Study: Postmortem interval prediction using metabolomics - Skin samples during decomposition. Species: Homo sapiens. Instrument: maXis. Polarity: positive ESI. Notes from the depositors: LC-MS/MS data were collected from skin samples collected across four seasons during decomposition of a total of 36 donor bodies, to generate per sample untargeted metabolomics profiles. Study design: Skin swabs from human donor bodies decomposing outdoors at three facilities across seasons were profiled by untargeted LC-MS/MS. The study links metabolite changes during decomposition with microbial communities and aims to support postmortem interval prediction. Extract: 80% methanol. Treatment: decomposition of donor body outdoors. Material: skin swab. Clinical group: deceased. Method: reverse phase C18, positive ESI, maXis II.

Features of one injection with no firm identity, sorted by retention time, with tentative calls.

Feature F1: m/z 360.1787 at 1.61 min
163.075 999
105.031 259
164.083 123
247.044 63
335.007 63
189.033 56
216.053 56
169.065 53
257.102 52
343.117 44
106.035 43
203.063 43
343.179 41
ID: [M+NH4]+ of C20H22O5; a weak lead is Di(propylene glycol) dibenzoate, CC(COCC(C)OC(=O)c1ccccc1)OC(=O)c1ccccc1 or something close to it. This scan alone may not settle the call.
Fragment ions: m/z 169.065 C12H9O+; m/z 163.075 C10H11O2+
Ranked candidates for C20H22O5 [M+NH4]+: 26% Di(propylene glycol) dibenzoate, CC(COCC(C)OC(=O)c1ccccc1)OC(=O)c1ccccc1; 9% 2-(2-benzoyloxypropoxy)propyl benzoate, CC(COC(=O)c1ccccc1)OCC(C)OC(=O)c1ccccc1; 8% 2-(1-benzoyloxypropan-2-yloxy)propyl benzoate, CC(COC(=O)c1ccccc1)OC(C)COC(=O)c1ccccc1; 6% 3-(3-benzoyloxypropoxy)propyl benzoate, O=C(OCCCOCCCOC(=O)c1ccccc1)c1ccccc1; 51% other

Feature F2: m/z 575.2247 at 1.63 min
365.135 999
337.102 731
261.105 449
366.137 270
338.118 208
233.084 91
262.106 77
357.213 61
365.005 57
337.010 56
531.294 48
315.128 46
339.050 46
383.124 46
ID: Likely formula C31H36O9 ([M+Na]+, ion C31H36NaO9+). This scan alone may not settle the call.
Fragment ions: m/z 383.124 C23H20NaO4+; m/z 337.102 C18H18NaO5+

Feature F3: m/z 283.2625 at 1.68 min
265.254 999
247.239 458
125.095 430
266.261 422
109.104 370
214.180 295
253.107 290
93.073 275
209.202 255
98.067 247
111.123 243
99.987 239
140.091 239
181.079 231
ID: Tentatively the lipid FA 18:1 (C18H34O2, [M+H]+). Much of the strong signal is not assigned to this ion.

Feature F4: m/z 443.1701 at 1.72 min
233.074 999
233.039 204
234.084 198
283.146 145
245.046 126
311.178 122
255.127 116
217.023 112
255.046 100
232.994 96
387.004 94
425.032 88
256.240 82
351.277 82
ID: Ion formula probably C22H28NaO8+. This scan alone may not settle the call. Much of the strong signal is not assigned to this ion.

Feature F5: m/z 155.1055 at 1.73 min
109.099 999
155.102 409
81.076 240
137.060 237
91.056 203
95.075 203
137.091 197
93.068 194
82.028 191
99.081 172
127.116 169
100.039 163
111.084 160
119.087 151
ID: Ion formula probably C9H15O2+.

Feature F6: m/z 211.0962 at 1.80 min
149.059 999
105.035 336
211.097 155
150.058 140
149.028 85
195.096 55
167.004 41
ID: Likely 2-(2-Hydroxyethoxy)ethyl benzoate, O=C(OCCOCCO)c1ccccc1 (C11H14O4, [M+H]+). This scan alone may not settle the call.
Fragment ions: m/z 211.097 C11H15O4+ (precursor); m/z 149.059 C9H9O2+ (*CCOC(=O)c1ccccc1); m/z 105.035 C7H5O+ benzoyl
Ranked candidates for C11H14O4 [M+H]+: 77% 2-(2-Hydroxyethoxy)ethyl benzoate, O=C(OCCOCCO)c1ccccc1; 23% other

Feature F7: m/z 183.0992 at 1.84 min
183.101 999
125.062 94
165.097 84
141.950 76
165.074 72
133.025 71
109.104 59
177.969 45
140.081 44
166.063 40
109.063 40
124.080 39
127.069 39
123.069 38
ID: Ion formula probably C10H15O3+. This scan alone may not settle the call.

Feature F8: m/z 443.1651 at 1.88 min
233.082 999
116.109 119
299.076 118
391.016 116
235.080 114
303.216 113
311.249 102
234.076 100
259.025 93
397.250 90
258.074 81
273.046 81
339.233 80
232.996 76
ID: Ion formula probably C22H28NaO8+. This scan alone may not settle the call.
Fragment ions: m/z 259.025 C13H7O6+; m/z 233.082 C13H13O4+

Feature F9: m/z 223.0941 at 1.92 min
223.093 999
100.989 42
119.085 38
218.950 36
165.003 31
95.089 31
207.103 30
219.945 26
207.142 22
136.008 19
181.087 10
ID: Ion formula probably C10H16NaO4+. This scan alone may not settle the call.

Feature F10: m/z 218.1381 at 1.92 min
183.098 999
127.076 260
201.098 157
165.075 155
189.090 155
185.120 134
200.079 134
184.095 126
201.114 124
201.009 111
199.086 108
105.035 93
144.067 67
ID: Ion formula probably C10H20NO4+.

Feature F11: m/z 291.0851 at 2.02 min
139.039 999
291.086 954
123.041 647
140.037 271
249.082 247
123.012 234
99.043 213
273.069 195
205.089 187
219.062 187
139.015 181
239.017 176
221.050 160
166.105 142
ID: Likely formula C15H14O6 ([M+H]+, ion C15H15O6+). Much of the strong signal is not assigned to this ion.

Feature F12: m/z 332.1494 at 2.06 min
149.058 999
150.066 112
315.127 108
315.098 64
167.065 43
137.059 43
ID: Ion formula probably C18H22NO5+. This scan alone may not settle the call. Much of the strong signal is not assigned to this ion.

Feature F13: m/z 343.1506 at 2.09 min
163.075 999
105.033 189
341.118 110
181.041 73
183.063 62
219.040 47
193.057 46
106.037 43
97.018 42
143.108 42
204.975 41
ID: Tentatively Di(propylene glycol) dibenzoate, CC(COCC(C)OC(=O)c1ccccc1)OC(=O)c1ccccc1 (C20H22O5, [M+H]+).
Fragment ions: m/z 163.075 C10H11O2+; m/z 143.108 C8H15O2+; m/z 105.033 C7H5O+
Ranked candidates for C20H22O5 [M+H]+: 55% Di(propylene glycol) dibenzoate, CC(COCC(C)OC(=O)c1ccccc1)OC(=O)c1ccccc1; 7% 2-(2-benzoyloxypropoxy)propyl benzoate, CC(COC(=O)c1ccccc1)OCC(C)OC(=O)c1ccccc1; 6% 3-(3-benzoyloxypropoxy)propyl benzoate, O=C(OCCCOCCCOC(=O)c1ccccc1)c1ccccc1; 32% other

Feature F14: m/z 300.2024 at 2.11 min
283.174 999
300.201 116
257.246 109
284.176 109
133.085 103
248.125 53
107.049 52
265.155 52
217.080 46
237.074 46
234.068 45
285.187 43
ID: Likely Hexaethylene glycol, OCCOCCOCCOCCOCCOCCO (C12H26O7, [M+NH4]+). This scan alone may not settle the call.
Fragment ions: m/z 300.201 C12H30NO7+ (precursor); m/z 283.174 C12H27O7+ loss of NH3; m/z 133.085 C6H13O3+ (*CCOCCOCCO); m/z 107.049 C7H7O+
Ranked candidates for C12H26O7 [M+NH4]+: 75% Hexaethylene glycol, OCCOCCOCCOCCOCCOCCO; 25% other

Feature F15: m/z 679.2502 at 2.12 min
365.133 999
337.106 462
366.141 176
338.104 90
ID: Ion formula probably C35H35N8O5S+. This scan alone may not settle the call.
Ranked candidates for C35H34N8O5S [M+H]+: 24% [C-]#[N+]C(=Cc1cc2c(s1)-c1ccc(N(C)CCOC(=O)NCc3ccc(COc4nc(N)nc5nc[nH]c45)cc3)cc1C2(C)C)C(=O)OC; 7% COC(=O)C(C#N)=Cc1cc2c(s1)-c1ccc(N(C)CCOC(=O)NCc3ccc(COc4nc(N)nc5nc[nH]c45)cc3)cc1C2(C)C; 69% other

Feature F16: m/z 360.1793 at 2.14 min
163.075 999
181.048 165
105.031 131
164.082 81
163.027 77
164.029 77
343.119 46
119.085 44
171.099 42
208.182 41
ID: Tentatively Di(propylene glycol) dibenzoate, CC(COCC(C)OC(=O)c1ccccc1)OC(=O)c1ccccc1 (C20H22O5, [M+NH4]+). This scan alone may not settle the call.
Fragment ions: m/z 163.075 C10H11O2+; m/z 119.085 C9H11+
Ranked candidates for C20H22O5 [M+NH4]+: 56% Di(propylene glycol) dibenzoate, CC(COCC(C)OC(=O)c1ccccc1)OC(=O)c1ccccc1; 9% 3-(3-benzoyloxypropoxy)propyl benzoate, O=C(OCCCOCCCOC(=O)c1ccccc1)c1ccccc1; 9% 2-(2-benzoyloxypropoxy)propyl benzoate, CC(COC(=O)c1ccccc1)OCC(C)OC(=O)c1ccccc1; 26% other

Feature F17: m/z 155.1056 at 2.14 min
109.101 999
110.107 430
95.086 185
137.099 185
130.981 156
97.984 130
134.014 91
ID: Neutral losses: CH2O2 to 109.101, C2H4O2 to 95.086.

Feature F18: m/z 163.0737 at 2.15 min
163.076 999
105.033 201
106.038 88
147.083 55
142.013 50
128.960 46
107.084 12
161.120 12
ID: Ion formula C10H11O2+; adduct and structure open. This scan alone may not settle the call.

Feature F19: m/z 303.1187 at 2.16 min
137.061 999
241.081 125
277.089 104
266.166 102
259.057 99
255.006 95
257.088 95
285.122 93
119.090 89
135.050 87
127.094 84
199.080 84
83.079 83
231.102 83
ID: Likely formula C17H18O5 ([M+H]+, ion C17H19O5+). This scan alone may not settle the call.
Fragment ions: m/z 231.102 C14H15O3+ loss of C3H4O2; m/z 137.061 C8H9O2+

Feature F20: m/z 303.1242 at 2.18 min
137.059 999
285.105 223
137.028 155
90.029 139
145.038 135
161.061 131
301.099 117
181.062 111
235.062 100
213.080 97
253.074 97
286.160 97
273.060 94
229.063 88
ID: Likely formula C17H18O5 ([M+H]+, ion C17H19O5+). This scan alone may not settle the call.
Fragment ions: m/z 235.062 C12H11O5+ loss of C5H8; m/z 161.061 C10H9O2+; m/z 137.059 C8H9O2+

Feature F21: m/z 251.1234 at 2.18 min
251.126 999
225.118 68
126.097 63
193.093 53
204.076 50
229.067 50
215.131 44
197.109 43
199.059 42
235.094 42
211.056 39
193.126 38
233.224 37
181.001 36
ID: Ion formula probably C12H20NaO4+. Another ion of the same compound would help confirm this.

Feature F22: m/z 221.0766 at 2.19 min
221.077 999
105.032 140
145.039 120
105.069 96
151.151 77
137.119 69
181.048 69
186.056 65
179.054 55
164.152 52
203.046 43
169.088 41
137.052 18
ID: Ion formula probably C10H14NaO4+. Another ion of the same compound would help confirm this.

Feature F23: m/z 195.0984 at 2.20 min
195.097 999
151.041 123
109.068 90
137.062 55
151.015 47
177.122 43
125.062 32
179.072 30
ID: Ion formula probably C9H16NaO3+. This scan alone may not settle the call.

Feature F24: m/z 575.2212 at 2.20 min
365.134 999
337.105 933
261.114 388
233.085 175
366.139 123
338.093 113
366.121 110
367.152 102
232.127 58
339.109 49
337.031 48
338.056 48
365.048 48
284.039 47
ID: Likely formula C31H36O9 ([M+Na]+, ion C31H36NaO9+). This scan alone may not settle the call.
Fragment ions: m/z 365.134 C20H22NaO5+; m/z 339.109 C16H19O8+; m/z 261.114 C15H17O4+

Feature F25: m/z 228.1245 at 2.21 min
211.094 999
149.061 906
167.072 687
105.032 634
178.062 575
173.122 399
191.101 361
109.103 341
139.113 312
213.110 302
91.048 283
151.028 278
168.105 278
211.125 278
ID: Ion formula probably C11H18NO4+. Another ion of the same compound would help confirm this.

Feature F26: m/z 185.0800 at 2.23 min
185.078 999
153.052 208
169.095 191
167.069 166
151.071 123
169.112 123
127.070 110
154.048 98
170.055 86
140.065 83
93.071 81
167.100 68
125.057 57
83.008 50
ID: Neutral losses: H2O to 167.069.

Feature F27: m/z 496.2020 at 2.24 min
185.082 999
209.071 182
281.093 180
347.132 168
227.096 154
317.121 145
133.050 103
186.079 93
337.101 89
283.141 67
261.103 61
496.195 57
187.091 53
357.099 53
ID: Likely formula C20H30O13 ([M+NH4]+, ion C20H34NO13+).
Fragment ions: m/z 347.132 C15H23O9+; m/z 317.121 C14H21O8+; m/z 283.141 C11H23O8+; m/z 185.082 C9H13O4+; m/z 133.050 C5H9O4+

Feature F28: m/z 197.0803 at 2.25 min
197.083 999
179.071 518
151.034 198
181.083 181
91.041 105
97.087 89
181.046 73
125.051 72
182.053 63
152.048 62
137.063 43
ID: Likely formula C10H12O4 ([M+H]+, ion C10H13O4+).
Fragment ions: m/z 197.083 C10H13O4+ (precursor); m/z 179.071 C10H11O3+ loss of H2O; m/z 91.041 C3H7O3+
Ranked candidates for C10H12O4 [M+H]+: 10% 6-(2-hydroxyethyl)-2,3-dihydro-1,4-benzodioxin-5-ol, OCCc1ccc2c(c1O)OCCO2; 3% Divaric acid, CCCc1cc(O)cc(O)c1C(=O)O; 87% other

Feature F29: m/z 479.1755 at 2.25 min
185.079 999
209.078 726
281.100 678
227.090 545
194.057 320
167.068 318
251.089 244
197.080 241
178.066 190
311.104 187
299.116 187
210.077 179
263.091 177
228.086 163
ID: Likely Kelampayoside A, COc1cc(OC2OC(COC3OCC(O)(CO)C3O)C(O)C(O)C2O)cc(OC)c1OC or a close isomer (C20H30O13, [M+H]+).
Fragment ions: m/z 299.116 C14H19O7+; m/z 281.100 C14H17O6+; m/z 263.091 C14H15O5+; m/z 251.089 C13H15O5+; m/z 227.090 C11H15O5+; m/z 197.080 C10H13O4+; m/z 185.079 C9H13O4+
Ranked candidates for C20H30O13 [M+H]+: 23% Kelampayoside A, COc1cc(OC2OC(COC3OCC(O)(CO)C3O)C(O)C(O)C2O)cc(OC)c1OC; 3% COc1cc(OC2OC(COC3OCC(O)C(O)C3O)C(O)C(O)C2O)cc(OC)c1OC; 74% other
